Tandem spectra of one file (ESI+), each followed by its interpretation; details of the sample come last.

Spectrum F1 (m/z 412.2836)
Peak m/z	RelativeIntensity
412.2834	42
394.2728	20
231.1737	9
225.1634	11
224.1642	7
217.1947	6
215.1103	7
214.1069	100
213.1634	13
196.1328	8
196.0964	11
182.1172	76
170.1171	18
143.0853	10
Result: Ion formula C26H38NO3+; adduct and structure open. Retention time: 632 s.
Fragment ions: 143.0853 C11H11+; 170.1171 C9H16NO2+; 182.1172 C10H16NO2+; 196.0964 C10H14NO3+; 196.1328 C11H18NO2+; 213.1634 C16H21+; 217.1947 C16H25+; 224.1642 C13H22NO2+; 225.1634 C17H21+; 231.1737 C16H23O+; 394.2728 C26H36NO2+ (loss of H2O); 412.2834 C26H38NO3+ precursor

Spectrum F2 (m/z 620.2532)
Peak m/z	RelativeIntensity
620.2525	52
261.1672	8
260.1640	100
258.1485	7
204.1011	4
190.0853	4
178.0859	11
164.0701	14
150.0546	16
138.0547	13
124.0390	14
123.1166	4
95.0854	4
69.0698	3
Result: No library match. Tentative formulas, best first: C27H42NO15+ (95% of fragment height). Assuming C27H42NO15+: peaks explained: 260.1640 C16H22NO2+, 258.1485 C16H20NO2+, 204.1011 C12H14NO2+, 190.0853 C11H12NO2+, 178.0859 C10H12NO2+, 164.0701 C9H10NO2+, 150.0546 C8H8NO2+, 123.1166 C9H15+, 95.0854 C7H11+. Retention time: 633 s.

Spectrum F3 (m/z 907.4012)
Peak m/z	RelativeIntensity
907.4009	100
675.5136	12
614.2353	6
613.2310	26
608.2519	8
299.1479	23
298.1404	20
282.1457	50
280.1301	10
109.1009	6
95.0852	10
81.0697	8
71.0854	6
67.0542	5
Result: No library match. Formula: undetermined. Fragments with one fitting formula: 109.1009 C8H13+, 95.0852 C7H11+, 81.0697 C6H9+, 71.0854 C5H11+, 67.0542 C5H7+. Retention time: 635 s.

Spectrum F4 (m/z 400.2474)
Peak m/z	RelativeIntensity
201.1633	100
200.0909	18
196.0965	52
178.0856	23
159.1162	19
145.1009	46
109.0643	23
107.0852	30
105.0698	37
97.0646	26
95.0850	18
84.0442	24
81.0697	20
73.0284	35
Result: [M+H]+ of C24H33NO4, probably Altersetin, CC=CC=CC1C=CC2CC(C)CCC2C1(C)C(O)=C1C(=O)NC(C(C)O)C1=O. Retention time: 635 s.
Fragment ions: 73.0284 C3H5O2+; 81.0697 C6H9+; 84.0442 C4H6NO+; 95.0850 C7H11+; 97.0646 C6H9O+; 105.0698 C8H9+; 107.0852 C8H11+; 109.0643 C7H9O+; 145.1009 C11H13+; 159.1162 C12H15+; 178.0856 C10H12NO2+; 196.0965 C10H14NO3+; 200.0909 C9H14NO4+; 201.1633 C15H21+
Ranked candidates for C24H33NO4 [M+H]+: Altersetin, CC=CC=CC1C=CC2CC(C)CCC2C1(C)C(O)=C1C(=O)NC(C(C)O)C1=O (0.77); CC=CC=CC1C=CC2CC(C)CCC2C1(C)C(O)=C1C(=O)C(CO)N(C)C1=O (0.10); other (0.13)

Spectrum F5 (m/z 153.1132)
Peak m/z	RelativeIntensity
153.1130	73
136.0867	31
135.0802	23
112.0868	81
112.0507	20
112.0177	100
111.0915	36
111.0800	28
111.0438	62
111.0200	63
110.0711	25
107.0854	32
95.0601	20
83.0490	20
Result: Ion formula C7H13N4+; adduct and structure open. Retention time: 636 s.

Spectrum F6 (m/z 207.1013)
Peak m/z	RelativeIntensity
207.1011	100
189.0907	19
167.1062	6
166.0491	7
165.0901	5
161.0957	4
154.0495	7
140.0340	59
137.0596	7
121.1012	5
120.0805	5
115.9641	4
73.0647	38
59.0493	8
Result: Best ion formula, uncertain: C12H15O3+. Retention time: 637 s.
Fragment ions: 59.0493 C3H7O+; 73.0647 C4H9O+; 137.0596 C8H9O2+ (loss of C4H6O); 161.0957 C11H13O+ (loss of CH2O2); 165.0901 C10H13O2+ (loss of C2H2O); 189.0907 C12H13O2+ (loss of H2O); 207.1011 C12H15O3+ precursor

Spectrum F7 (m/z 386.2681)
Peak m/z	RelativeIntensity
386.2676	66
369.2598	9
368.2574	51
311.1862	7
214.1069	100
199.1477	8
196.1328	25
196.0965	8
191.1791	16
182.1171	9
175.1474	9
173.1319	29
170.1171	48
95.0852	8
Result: Likely formula C24H35NO3 ([M+H]+, ion C24H36NO3+). Retention time: 638 s.
Fragment ions: 95.0852 C7H11+; 170.1171 C9H16NO2+; 173.1319 C13H17+; 175.1474 C13H19+; 182.1171 C10H16NO2+; 191.1791 C14H23+; 196.0965 C10H14NO3+; 196.1328 C11H18NO2+; 199.1477 C15H19+; 368.2574 C24H34NO2+ (loss of H2O); 386.2676 C24H36NO3+ precursor

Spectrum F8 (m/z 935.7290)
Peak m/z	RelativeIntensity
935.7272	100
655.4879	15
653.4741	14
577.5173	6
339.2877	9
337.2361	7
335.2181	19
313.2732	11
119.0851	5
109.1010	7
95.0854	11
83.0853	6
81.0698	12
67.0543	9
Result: Best ion formula, uncertain: C57H100NaO8+. Retention time: 642 s.
Fragment ions: 67.0543 C5H7+; 81.0698 C6H9+; 83.0853 C6H11+; 95.0854 C7H11+; 109.1010 C8H13+; 119.0851 C9H11+; 313.2732 C19H37O3+; 335.2181 C18H32NaO4+; 337.2361 C20H33O4+; 339.2877 C21H39O3+; 655.4879 C39H68NaO6+; 935.7272 C57H100NaO8+ precursor

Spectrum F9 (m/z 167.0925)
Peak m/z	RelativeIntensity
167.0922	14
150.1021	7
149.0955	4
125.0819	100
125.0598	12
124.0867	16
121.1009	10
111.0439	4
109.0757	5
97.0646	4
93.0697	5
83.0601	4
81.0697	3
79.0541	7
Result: Likely formula C7H10N4O ([M+H]+, ion C7H11N4O+). Retention time: 642 s.
Fragment ions: 109.0757 C6H9N2+ (loss of CH2N2O); 124.0867 C6H10N3+ (loss of HNCO); 125.0819 C5H9N4+ (loss of C2H2O); 167.0922 C7H11N4O+ precursor

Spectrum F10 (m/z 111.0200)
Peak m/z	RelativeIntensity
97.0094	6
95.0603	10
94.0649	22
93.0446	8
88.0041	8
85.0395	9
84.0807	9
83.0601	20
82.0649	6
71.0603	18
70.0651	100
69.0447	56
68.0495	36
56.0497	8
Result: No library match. Formula: undetermined. Retention time: 643 s.

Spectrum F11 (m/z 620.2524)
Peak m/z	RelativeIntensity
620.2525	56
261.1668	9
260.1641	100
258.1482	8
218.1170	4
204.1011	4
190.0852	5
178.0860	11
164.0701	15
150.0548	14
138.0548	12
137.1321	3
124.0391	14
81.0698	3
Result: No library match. Tentative formulas, best first: C27H42NO15+ (95% of fragment height). Assuming C27H42NO15+: peaks explained: 260.1641 C16H22NO2+, 258.1482 C16H20NO2+, 204.1011 C12H14NO2+, 190.0852 C11H12NO2+, 178.0860 C10H12NO2+, 164.0701 C9H10NO2+, 150.0548 C8H8NO2+. Retention time: 644 s.

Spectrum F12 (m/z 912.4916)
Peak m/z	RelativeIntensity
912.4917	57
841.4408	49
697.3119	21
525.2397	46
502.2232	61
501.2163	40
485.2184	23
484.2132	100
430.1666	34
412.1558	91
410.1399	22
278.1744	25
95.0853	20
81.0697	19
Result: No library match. Formula: undetermined. Fragments with one fitting formula: 95.0853 C7H11+, 81.0697 C6H9+. Retention time: 645 s.

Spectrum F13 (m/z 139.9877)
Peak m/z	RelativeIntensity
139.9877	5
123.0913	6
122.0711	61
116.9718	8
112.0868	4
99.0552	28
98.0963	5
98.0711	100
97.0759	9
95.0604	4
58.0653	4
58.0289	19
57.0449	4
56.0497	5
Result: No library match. Formula: undetermined. Retention time: 645 s.

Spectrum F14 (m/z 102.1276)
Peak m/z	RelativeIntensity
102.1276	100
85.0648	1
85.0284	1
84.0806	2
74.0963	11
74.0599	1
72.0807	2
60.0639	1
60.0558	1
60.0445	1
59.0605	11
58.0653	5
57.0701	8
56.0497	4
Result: [M+H]+ of C6H15N; best candidate, uncertain: Triethylamine, CCN(CC)CC. Retention time: 646 s.
Fragment ions: 57.0701 C4H9+ (loss of C2H7N); 58.0653 C3H8N+ (loss of C3H8); 72.0807 C4H10N+ (loss of C2H6); 74.0963 C4H12N+ (loss of C2H4); 102.1276 C6H16N+ precursor
Ranked candidates for C6H15N [M+H]+: Triethylamine, CCN(CC)CC (0.61); N,N-dimethylbutylamine, CCCCN(C)C (0.04); hexylamine, CCCCCCN (0.03); other (0.32)

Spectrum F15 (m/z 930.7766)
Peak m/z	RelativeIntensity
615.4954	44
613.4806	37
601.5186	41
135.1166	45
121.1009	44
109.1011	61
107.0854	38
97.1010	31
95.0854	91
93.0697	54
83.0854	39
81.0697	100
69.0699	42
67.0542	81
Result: Likely formula C57H100O8 ([M+NH4]+, ion C57H104NO8+). Retention time: 647 s.
Fragment ions: 67.0542 C5H7+; 69.0699 C5H9+; 81.0697 C6H9+; 83.0854 C6H11+; 93.0697 C7H9+; 95.0854 C7H11+; 97.1010 C7H13+; 107.0854 C8H11+; 109.1011 C8H13+; 135.1166 C10H15+; 601.5186 C39H69O4+; 613.4806 C39H65O5+; 615.4954 C39H67O5+

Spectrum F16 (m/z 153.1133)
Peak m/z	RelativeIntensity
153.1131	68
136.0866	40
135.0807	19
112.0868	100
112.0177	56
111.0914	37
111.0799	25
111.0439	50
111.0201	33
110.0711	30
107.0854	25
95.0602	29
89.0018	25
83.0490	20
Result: Ion formula C7H13N4+; adduct and structure open. Retention time: 650 s.

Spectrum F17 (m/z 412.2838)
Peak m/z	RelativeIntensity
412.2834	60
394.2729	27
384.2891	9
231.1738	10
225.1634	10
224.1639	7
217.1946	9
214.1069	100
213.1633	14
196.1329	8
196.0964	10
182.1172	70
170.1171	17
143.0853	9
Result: Ion formula C26H38NO3+; adduct and structure open. Class: Prenol lipids. Retention time: 654 s.
Fragment ions: 143.0853 C11H11+; 170.1171 C9H16NO2+; 182.1172 C10H16NO2+; 196.0964 C10H14NO3+; 196.1329 C11H18NO2+; 213.1633 C16H21+; 217.1946 C16H25+; 224.1639 C13H22NO2+; 225.1634 C17H21+; 231.1738 C16H23O+; 384.2891 C25H38NO2+ (loss of CO); 394.2729 C26H36NO2+ (loss of H2O); 412.2834 C26H38NO3+ precursor

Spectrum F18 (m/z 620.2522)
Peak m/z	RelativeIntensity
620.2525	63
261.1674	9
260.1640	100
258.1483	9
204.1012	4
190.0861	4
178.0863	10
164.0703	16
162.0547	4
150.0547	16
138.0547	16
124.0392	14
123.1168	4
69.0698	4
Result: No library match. Tentative formulas, best first: C27H42NO15+ (95% of fragment height). Fragments with one fitting formula: 138.0547 C7H8NO2+, 124.0392 C6H6NO2+. Retention time: 655 s.

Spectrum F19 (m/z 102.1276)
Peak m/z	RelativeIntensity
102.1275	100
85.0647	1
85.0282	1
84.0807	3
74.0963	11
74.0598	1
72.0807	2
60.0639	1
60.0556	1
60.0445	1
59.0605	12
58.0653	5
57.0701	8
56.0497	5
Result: Ion formula C6H16N+; adduct and structure open. Retention time: 658 s.
Fragment ions: 57.0701 C4H9+ (loss of C2H7N); 58.0653 C3H8N+ (loss of C3H8); 72.0807 C4H10N+ (loss of C2H6); 74.0963 C4H12N+ (loss of C2H4); 102.1275 C6H16N+ precursor

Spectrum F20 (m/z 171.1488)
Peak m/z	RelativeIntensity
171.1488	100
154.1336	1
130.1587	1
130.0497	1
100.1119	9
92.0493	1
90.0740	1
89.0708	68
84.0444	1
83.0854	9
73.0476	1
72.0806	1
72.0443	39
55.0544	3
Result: Likely formula C9H18N2O ([M+H]+, ion C9H19N2O+). Retention time: 658 s.
Fragment ions: 55.0544 C4H7+; 72.0443 C3H6NO+ (loss of C6H13N); 83.0854 C6H11+ (loss of C3H8N2O); 89.0708 C3H9N2O+ (loss of C6H10); 100.1119 C6H14N+ (loss of C3H5NO); 171.1488 C9H19N2O+ precursor
Ranked candidates for C9H18N2O [M+H]+: 3-Cyclohexyl-1,1-dimethylurea, CN(C)C(=O)NC1CCCCC1 (0.28); other (0.72)

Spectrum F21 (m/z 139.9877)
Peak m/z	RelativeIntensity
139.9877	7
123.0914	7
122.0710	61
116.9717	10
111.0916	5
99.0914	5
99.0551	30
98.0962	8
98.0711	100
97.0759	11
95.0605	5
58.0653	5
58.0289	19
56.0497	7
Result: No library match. Formula: undetermined. Retention time: 658 s.

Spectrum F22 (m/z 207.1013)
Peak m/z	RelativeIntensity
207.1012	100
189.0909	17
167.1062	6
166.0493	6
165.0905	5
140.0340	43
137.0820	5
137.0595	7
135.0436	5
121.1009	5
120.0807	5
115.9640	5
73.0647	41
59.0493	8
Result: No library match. Formula: undetermined. Precursor loses H2O to 189.0909, C2H2O to 165.0905. Fragments with one fitting formula: 73.0647 C4H9O+, 59.0493 C3H7O+. Retention time: 659 s.

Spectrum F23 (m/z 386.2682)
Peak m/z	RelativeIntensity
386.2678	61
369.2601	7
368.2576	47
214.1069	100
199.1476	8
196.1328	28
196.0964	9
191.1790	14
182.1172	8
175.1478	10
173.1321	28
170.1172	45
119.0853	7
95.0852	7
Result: Likely formula C24H35NO3 ([M+H]+, ion C24H36NO3+). Retention time: 660 s.
Fragment ions: 95.0852 C7H11+; 119.0853 C9H11+; 170.1172 C9H16NO2+; 173.1321 C13H17+; 175.1478 C13H19+; 182.1172 C10H16NO2+; 191.1790 C14H23+; 196.0964 C10H14NO3+; 196.1328 C11H18NO2+; 199.1476 C15H19+; 368.2576 C24H34NO2+ (loss of H2O); 386.2678 C24H36NO3+ precursor

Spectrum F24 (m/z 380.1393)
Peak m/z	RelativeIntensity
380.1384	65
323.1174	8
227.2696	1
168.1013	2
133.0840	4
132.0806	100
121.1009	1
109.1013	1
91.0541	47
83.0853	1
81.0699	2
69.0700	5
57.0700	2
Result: [M+H]+ of C24H17N3O2, probably Benzomalvin B, CN1C(=O)c2ccccc2-n2c(nc3ccccc3c2=O)C1=Cc1ccccc1. Retention time: 662 s.
Fragment ions: 91.0541 C7H7+ benzyl/tropylium; 132.0806 C9H10N+; 323.1174 C22H15N2O+ (loss of C2H3NO); 380.1384 C24H18N3O2+ precursor
Ranked candidates for C24H17N3O2 [M+H]+: Benzomalvin B, CN1C(=O)c2ccccc2-n2c(nc3ccccc3c2=O)C1=Cc1ccccc1 (0.73); other (0.27)

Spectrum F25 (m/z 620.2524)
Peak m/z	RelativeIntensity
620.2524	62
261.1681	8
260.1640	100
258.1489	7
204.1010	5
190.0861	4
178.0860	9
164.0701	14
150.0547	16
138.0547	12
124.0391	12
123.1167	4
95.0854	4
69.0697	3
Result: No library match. Tentative formulas, best first: C27H42NO15+ (100% of fragment height). Assuming C27H42NO15+: main product ions: 260.1640 C16H22NO2+, 258.1489 C16H20NO2+, 204.1010 C12H14NO2+, 190.0861 C11H12NO2+, 178.0860 C10H12NO2+, 164.0701 C9H10NO2+, 150.0547 C8H8NO2+. Retention time: 666 s.

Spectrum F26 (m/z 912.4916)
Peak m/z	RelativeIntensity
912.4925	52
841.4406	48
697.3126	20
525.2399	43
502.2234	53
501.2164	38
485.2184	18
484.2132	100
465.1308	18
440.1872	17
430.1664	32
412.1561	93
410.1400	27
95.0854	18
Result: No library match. Formula: undetermined. Fragments with one fitting formula: 95.0854 C7H11+. Retention time: 667 s.

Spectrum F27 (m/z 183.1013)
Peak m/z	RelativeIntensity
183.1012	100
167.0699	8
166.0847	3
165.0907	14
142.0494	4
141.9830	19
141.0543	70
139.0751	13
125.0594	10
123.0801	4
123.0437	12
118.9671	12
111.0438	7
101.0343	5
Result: Likely formula C10H14O3 ([M+H]+, ion C10H15O3+). Retention time: 669 s.
Fragment ions: 111.0438 C6H7O2+ (loss of C4H8O); 123.0437 C7H7O2+ (loss of C3H8O); 123.0801 C8H11O+ (loss of C2H4O2); 125.0594 C7H9O2+ (loss of C3H6O); 139.0751 C8H11O2+ (loss of C2H4O); 141.0543 C7H9O3+ (loss of C3H6); 165.0907 C10H13O2+ (loss of H2O); 167.0699 C9H11O3+ (loss of CH4); 183.1012 C10H15O3+ precursor

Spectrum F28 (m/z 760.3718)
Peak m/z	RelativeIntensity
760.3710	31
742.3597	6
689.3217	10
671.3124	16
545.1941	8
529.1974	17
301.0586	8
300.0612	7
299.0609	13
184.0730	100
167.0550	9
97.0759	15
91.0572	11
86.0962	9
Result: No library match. Formula: undetermined. Fragments with one fitting formula: 97.0759 C5H9N2+, 86.0962 C5H12N+. Retention time: 672 s.

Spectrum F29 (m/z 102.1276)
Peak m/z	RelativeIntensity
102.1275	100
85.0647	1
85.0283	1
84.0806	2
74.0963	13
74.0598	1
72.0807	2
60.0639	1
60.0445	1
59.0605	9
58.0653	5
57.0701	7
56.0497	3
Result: [M+H]+ of C6H15N; best candidate, uncertain: Triethylamine, CCN(CC)CC. Retention time: 672 s.
Fragment ions: 57.0701 C4H9+ (loss of C2H7N); 58.0653 C3H8N+ (loss of C3H8); 72.0807 C4H10N+ (loss of C2H6); 74.0963 C4H12N+ (loss of C2H4); 102.1275 C6H16N+ precursor
Ranked candidates for C6H15N [M+H]+: Triethylamine, CCN(CC)CC (0.61); N,N-dimethylbutylamine, CCCCN(C)C (0.04); hexylamine, CCCCCCN (0.03); other (0.32)

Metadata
Organism or sample type: Alternaria
Acquired on: Q Exactive
Sample: material: fungal culture extract; extract: ethyl acetate; method: C18 reverse phase, positive ESI, Q Exactive; time: 3 weeks
Study: Chemical and Genetic Fungal Diversity
Keywords: LCMS, ALTERNARIA
Repository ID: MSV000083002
